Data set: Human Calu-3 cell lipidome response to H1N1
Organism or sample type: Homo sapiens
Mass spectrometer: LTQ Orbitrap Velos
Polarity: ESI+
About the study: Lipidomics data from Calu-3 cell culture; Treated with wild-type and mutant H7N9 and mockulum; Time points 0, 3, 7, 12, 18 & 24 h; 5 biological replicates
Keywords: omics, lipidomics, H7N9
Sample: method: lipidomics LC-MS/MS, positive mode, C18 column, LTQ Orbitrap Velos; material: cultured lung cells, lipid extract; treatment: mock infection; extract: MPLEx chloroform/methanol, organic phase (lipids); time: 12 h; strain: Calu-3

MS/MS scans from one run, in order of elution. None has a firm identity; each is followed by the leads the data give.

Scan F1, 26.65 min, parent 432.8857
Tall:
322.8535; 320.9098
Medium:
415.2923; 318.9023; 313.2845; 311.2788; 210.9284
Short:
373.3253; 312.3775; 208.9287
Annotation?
Reads as inorganic or metal-containing ion. A better scan would help confirm this. Confidence 0.78.

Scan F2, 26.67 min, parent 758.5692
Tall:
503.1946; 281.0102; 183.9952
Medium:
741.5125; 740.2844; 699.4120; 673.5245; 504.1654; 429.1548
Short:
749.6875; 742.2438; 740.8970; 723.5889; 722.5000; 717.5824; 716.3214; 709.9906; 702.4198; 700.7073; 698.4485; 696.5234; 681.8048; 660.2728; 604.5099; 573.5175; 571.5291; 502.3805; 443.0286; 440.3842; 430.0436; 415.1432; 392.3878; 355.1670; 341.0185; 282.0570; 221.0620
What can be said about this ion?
Ion C42H81NO8P+, likely [M+H]+ of C42H80NO8P; structure open.

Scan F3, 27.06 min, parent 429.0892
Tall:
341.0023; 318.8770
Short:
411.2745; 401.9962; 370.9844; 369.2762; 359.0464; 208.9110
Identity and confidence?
Reads as siloxane background ion. A better scan would help confirm this. Confidence 0.93.

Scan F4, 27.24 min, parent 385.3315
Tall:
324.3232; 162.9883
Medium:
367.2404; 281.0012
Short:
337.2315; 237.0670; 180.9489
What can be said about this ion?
Ion formula C23H45O4+; adduct and structure open. A better scan would help confirm this.

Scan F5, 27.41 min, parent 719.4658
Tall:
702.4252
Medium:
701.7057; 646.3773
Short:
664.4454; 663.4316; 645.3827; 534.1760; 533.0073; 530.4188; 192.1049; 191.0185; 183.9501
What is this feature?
Ion formula probably C42H61N4O6+. The selected precursor is its M+2 isotope peak.

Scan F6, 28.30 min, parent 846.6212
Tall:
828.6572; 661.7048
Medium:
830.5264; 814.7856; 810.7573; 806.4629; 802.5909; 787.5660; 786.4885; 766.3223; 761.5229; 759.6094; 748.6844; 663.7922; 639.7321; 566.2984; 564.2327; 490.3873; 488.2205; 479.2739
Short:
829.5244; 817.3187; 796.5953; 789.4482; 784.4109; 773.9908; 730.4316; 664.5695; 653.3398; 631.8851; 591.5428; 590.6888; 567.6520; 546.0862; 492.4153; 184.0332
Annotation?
Ion formula probably C46H89NO10P+. A better scan would help confirm this. Some main peaks are unassigned, so the spectrum may be mixed.

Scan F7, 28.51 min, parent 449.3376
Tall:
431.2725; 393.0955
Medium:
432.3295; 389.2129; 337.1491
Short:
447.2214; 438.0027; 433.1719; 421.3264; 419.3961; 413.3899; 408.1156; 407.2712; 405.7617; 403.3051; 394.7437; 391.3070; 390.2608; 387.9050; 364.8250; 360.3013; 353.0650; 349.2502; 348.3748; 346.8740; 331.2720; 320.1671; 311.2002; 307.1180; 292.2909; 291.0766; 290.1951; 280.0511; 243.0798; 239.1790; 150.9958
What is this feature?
Ion formula probably C26H45N2O4+. A better scan would help confirm this. Some main peaks are unassigned, so the spectrum may be mixed.

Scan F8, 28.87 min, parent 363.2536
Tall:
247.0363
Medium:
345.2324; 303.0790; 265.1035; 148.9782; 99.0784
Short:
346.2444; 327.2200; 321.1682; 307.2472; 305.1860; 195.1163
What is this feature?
Ion formula C22H35O4+; adduct and structure open. A better scan would help confirm this. Some main peaks are unassigned, so the spectrum may be mixed.

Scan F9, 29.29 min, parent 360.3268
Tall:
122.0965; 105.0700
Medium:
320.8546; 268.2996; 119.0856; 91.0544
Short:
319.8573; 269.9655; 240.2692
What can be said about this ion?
[M+H]+ of C24H41NO; probably C16 0 N-Acyl 2-phenylethylamine, CCCCCCCCCCCCCCCC(=O)NCCc1ccccc1 or a near isomer. Class: Fatty Acyls. Confidence 0.77.
Possible structures for C24H41NO [M+H]+ (probability): C16 0 N-Acyl 2-phenylethylamine, CCCCCCCCCCCCCCCC(=O)NCCc1ccccc1: 36%; something else: 64%
Assigned peaks: m/z 91.0544 C7H7+; m/z 105.0700 C8H9+; m/z 119.0856 C9H11+; m/z 122.0965 C8H12N+; m/z 268.2996 C18H38N+ (loss of C6H4O)

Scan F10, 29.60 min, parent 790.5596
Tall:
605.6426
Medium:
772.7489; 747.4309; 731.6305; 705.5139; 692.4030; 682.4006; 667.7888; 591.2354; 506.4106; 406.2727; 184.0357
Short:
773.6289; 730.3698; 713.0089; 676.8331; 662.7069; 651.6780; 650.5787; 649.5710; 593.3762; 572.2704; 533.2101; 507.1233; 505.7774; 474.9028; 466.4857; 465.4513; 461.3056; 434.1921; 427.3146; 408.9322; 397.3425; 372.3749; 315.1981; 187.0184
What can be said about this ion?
Ion formula probably C42H81NO10P+. A better scan would help confirm this. Some main peaks are unassigned, so the spectrum may be mixed.

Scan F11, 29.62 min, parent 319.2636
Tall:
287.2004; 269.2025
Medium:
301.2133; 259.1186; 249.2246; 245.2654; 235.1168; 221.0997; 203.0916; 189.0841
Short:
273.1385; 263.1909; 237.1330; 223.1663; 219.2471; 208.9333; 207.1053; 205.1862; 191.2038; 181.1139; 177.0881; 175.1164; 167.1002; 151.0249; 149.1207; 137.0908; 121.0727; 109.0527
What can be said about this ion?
Ion formula C21H35O2+; adduct and structure open. A better scan would help confirm this. Some main peaks are unassigned, so the spectrum may be mixed.

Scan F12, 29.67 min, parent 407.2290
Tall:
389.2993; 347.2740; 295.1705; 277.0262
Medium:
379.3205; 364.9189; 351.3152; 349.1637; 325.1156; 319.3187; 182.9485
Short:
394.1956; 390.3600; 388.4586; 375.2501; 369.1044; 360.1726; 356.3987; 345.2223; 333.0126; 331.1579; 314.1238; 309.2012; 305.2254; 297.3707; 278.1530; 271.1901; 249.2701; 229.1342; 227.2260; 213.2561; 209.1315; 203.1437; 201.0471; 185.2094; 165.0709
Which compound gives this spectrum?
Ion formula C20H39O4S2+; adduct and structure open. A better scan would help confirm this.

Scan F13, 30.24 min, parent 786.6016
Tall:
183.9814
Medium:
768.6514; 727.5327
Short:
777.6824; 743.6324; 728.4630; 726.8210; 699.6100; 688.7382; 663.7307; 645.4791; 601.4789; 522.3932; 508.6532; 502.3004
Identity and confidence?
Ion formula probably C44H85NO8P+. Some main peaks are unassigned, so the spectrum may be mixed.

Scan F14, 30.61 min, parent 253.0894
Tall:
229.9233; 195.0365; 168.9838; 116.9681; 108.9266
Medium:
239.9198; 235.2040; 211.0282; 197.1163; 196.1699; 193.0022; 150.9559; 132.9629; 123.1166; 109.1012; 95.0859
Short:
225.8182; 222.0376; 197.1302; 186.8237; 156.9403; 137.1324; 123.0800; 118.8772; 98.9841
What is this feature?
By mass alone: 123.1166 C9H15+, 109.1012 C8H13+, 95.0859 C7H11+.

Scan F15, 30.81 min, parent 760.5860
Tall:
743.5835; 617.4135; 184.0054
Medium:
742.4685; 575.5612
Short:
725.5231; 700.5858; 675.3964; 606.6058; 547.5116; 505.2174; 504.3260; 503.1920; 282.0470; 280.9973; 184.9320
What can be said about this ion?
Ion formula probably C42H83NO8P+. A better scan would help confirm this.

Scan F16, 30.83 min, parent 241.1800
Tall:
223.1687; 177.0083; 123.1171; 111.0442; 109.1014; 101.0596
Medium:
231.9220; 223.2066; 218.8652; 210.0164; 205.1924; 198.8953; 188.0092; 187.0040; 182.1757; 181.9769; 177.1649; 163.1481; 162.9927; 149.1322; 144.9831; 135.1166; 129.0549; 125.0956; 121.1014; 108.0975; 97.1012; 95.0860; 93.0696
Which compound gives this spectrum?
Ion formula probably C14H25O3+. A better scan would help confirm this. Confidence 0.75.
Assigned peaks: m/z 93.0696 C7H9+; m/z 95.0860 C7H11+; m/z 97.1012 C7H13+; m/z 101.0596 C5H9O2+; m/z 109.1014 C8H13+; m/z 111.0442 C6H7O2+; m/z 121.1014 C9H13+; m/z 123.1171 C9H15+; m/z 125.0956 C8H13O+; m/z 129.0549 C6H9O3+; m/z 135.1166 C10H15+; m/z 149.1322 C11H17+ (loss of C3H8O3); m/z 163.1481 C12H19+ (loss of C2H6O3); m/z 177.1649 C13H21+ (loss of CH2O2 + H2O); m/z 223.1687 C14H23O2+ (loss of H2O)
